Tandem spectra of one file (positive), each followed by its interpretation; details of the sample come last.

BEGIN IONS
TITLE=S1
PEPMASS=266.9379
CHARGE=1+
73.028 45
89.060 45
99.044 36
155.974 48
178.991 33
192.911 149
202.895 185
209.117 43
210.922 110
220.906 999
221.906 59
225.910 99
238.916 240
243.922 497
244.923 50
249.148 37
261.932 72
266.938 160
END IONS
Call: Likely inorganic or metal-containing ion. Confidence 0.80. Elutes at 12.2 min.

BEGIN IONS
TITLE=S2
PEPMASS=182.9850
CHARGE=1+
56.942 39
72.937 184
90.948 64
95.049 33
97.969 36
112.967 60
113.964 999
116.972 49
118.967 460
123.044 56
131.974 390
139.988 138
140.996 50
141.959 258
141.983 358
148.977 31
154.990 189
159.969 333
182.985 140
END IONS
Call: Likely inorganic or metal-containing ion. Confidence 0.80. Elutes at 12.2 min.

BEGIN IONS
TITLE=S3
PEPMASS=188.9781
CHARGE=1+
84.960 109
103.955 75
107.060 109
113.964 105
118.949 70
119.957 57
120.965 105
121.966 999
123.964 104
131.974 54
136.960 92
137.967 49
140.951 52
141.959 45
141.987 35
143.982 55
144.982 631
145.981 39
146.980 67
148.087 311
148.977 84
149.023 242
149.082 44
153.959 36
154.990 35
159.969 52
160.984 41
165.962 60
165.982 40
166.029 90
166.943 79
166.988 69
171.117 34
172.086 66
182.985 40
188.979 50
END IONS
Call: Likely inorganic or metal-containing ion. Confidence 0.80. Elutes at 12.2 min.

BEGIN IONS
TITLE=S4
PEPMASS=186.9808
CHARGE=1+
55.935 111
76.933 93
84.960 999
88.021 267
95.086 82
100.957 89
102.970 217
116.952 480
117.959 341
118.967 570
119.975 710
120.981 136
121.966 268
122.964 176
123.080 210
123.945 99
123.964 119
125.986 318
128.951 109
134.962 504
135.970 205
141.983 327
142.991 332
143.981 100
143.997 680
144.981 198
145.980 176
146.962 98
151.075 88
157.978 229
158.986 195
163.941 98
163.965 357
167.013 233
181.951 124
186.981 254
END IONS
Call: Likely inorganic or metal-containing ion. Confidence 0.80. Elutes at 12.2 min.

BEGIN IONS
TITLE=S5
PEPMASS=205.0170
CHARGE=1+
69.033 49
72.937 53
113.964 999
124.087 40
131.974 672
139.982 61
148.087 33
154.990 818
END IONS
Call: Likely iron adduct ion: FeC7H9N4+. Confidence 0.87. Elutes at 12.2 min.

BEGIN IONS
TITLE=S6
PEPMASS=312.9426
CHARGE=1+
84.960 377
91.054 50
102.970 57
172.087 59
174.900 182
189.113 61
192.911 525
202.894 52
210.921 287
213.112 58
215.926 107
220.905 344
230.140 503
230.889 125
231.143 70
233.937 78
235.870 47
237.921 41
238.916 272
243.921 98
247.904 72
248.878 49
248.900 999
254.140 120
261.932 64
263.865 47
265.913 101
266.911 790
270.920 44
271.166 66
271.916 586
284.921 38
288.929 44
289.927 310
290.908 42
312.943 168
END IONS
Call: Likely inorganic or metal-containing ion. Confidence 0.80. Elutes at 12.2 min.

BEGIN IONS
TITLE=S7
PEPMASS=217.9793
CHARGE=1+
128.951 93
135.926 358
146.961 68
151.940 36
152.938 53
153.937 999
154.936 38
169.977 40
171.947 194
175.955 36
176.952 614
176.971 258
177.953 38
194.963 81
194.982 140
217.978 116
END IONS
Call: Likely inorganic or metal-containing ion. Confidence 0.80. Elutes at 12.2 min.

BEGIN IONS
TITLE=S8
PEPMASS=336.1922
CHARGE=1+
70.980 5
84.960 32
107.060 31 C6H7N2+
124.087 39 C6H10N3+
147.091 8 C9H11N2+
189.113 7 C10H13N4+
213.113 86 C12H13N4+
230.139 25 C12H16N5+
248.851 18
253.880 36
254.140 24 C14H16N5+ (C4H6N2 lost)
255.135 5 C13H15N6+ (C5H7N lost)
266.863 22
271.844 10
271.868 21
272.866 9
276.898 6
278.140 10 C16H16N5+ (C2H6N2 lost)
289.880 16
290.876 19
290.923 6
294.860 9
295.166 9 C16H19N6+ (C2H3N lost)
295.881 7
313.892 5
336.193 999 C18H22N7+ precursor
END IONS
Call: C18H22N7+; most likely C18H21N7 as [M+H]+. No structure assigned. Confidence 0.76. Elutes at 12.2 min.

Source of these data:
Source given for the study: built environment
Acquired on: Q Exactive
Method: C18 positive ESI Q Exactive Plus
Setting: office building
Surface location: floor_addIfOfficeOrLab
Extract: 50% ethanol
Material: vinyl surface swab
Project: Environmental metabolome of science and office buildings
